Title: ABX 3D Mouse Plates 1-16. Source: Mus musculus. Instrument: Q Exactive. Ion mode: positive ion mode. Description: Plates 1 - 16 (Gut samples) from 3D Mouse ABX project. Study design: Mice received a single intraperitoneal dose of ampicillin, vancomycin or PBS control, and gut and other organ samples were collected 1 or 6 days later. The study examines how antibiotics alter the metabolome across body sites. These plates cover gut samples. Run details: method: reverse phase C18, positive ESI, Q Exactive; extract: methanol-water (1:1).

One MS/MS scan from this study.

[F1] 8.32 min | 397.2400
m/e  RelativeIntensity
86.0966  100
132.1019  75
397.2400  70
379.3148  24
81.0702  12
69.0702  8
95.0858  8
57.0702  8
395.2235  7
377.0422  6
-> Low-mass fragments fit 132.1019 C6H14NO2+, 95.0858 C7H11+, 86.0966 C5H12N+, 81.0702 C6H9+, 69.0702 C5H9+, 57.0702 C4H9+. Often a marker: 86.0966 (leucine or isoleucine immonium); isomers are possible. Formula: undetermined. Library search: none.
